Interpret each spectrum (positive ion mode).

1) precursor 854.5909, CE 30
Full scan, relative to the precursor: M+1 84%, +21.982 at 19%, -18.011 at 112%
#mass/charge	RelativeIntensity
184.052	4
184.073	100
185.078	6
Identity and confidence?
Tentatively the lipid PS 41:4 (C47H84NO10P, [M+H]+). Retention time: 6.8 min.

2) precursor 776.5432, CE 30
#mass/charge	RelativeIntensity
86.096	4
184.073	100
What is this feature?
Tentatively the lipid PS 35:1 (C41H78NO10P, [M+H]+). The spectrum may be mixed. Retention time: 6.8 min.

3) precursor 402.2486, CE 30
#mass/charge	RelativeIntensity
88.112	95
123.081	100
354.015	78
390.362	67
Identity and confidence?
Tentative composition C20H36NO7+. Another ion of the same compound would help confirm this. The spectrum may be mixed. Retention time: 6.8 min.

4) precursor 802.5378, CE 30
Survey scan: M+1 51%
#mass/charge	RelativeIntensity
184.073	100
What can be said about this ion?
Likely formula C46H76NO8P ([M+H]+, ion C46H77NO8P+). Retention time: 6.8 min.

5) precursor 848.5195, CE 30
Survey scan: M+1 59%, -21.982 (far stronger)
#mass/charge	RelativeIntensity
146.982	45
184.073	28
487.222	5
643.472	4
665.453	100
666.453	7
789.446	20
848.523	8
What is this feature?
Probably PC 40:10, C48H76NO8P, as [M+Na]+. Retention time: 6.8 min.

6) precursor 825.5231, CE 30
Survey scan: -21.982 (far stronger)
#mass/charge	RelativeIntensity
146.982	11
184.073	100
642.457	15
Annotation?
Tentative composition C46H76NNaO8P+. Class: Glycerophospholipids. The selected precursor is its M+1 isotope peak. Retention time: 6.8 min.

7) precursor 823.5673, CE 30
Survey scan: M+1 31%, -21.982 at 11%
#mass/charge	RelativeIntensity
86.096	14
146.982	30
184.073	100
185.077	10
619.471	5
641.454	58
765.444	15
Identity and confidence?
Probably PC 38:6;O, C46H80NO9P, as [M+H]+. The selected precursor is its M+1 isotope peak. Retention time: 6.8 min.

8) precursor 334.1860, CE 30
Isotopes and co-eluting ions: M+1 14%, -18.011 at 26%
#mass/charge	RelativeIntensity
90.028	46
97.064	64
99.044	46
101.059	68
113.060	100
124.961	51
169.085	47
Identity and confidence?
Tentative composition C15H28NO7+. This scan alone may not settle the call. Retention time: 6.8 min.

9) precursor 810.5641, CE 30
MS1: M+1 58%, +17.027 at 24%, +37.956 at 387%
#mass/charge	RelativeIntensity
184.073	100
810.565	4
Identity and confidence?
Tentative composition C45H81NO9P+. Retention time: 6.8 min.

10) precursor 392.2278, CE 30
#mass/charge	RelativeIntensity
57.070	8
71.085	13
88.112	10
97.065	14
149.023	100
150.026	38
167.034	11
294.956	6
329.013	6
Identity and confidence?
Tentative composition C18H34NO8+. This spectrum alone may not be enough to confirm it. The spectrum may be mixed. Retention time: 6.8 min.

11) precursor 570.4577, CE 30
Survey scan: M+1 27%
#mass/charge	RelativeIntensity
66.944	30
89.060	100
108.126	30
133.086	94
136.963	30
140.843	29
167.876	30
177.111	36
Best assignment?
Likely formula C29H60O9 ([M+NH4]+, ion C29H64NO9+). This scan alone may not settle the call. Retention time: 6.8 min.
Ranked candidates for C29H60O9 [M+NH4]+: CCCCCCCCCCCCCOCCOCCOCCOCCOCCOCCOCCOCCO (30%); CCCCCCCCCCCC(C)OCCOCCOCCOCCOCCOCCOCCOCCO (4%); CC(C)CCCCCCCCCCOCCOCCOCCOCCOCCOCCOCCOCCO (3%); something else (63%)

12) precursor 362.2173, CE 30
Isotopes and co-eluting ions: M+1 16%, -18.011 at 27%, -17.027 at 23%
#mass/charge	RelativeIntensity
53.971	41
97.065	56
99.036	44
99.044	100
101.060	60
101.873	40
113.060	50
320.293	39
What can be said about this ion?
Tentative composition C17H32NO7+. This scan alone may not settle the call. Retention time: 6.8 min.
Ranked candidates for C17H28O7 [M+NH4]+: [6-oxo-6-(2-prop-2-enoyloxyethoxy)hexyl] 6-hydroxyhexanoate, C=CC(=O)OCCOC(=O)CCCCCOC(=O)CCCCCO (10%); something else (90%)

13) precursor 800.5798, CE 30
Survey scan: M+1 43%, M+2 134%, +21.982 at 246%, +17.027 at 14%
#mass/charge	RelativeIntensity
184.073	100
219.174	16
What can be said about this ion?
Probably PC 36:3;O, C44H82NO9P, as [M+H]+. Retention time: 6.8 min.

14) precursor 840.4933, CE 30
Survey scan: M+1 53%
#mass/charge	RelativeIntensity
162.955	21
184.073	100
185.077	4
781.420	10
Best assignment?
Tentative composition C46H76KNO8P+. Another ion of the same compound would help confirm this. Retention time: 6.8 min.

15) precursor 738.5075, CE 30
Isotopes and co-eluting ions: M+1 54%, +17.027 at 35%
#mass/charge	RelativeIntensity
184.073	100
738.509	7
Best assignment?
Tentative composition C41H73NO8P+. Retention time: 6.8 min.

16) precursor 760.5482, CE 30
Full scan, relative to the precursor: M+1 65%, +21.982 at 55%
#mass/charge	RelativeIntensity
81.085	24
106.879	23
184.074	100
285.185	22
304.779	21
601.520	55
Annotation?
Fragments: 601.520 C39H69O4+, 285.185 C19H25O2+, 184.074 C5H15NO4P+. Tentative composition C41H79NO9P+. Retention time: 6.9 min.

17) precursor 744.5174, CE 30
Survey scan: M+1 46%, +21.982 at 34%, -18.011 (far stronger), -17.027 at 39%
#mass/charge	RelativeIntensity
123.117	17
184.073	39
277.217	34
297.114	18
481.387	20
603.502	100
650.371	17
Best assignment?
Tentative composition C40H75NO9P+. Retention time: 6.9 min.

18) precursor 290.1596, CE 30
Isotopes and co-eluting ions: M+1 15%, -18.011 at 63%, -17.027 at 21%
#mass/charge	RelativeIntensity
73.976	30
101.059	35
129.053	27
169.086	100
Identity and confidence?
Likely formula C13H20O6 ([M+NH4]+, ion C13H24NO6+). This scan alone may not settle the call. Retention time: 6.9 min.

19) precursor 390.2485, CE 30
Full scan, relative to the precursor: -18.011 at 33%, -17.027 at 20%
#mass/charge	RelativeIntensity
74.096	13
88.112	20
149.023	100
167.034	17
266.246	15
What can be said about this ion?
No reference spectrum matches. No formula scored well. Small ions: 88.112 C5H14N+, 74.096 C4H12N+. Retention time: 6.9 min.

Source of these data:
Sample origin: Caenorhabditis elegans
Instrument: Thermo Orbitrap ID-X Tribrid
Sample: genotype: wild type; time: day 1 adult; method: positive mode lipidomics, C18; medium: NGM plates with OP50, 51 mM NaCl; material: whole worms (day 1 adults); sample source: C.Elegans tissue
Title: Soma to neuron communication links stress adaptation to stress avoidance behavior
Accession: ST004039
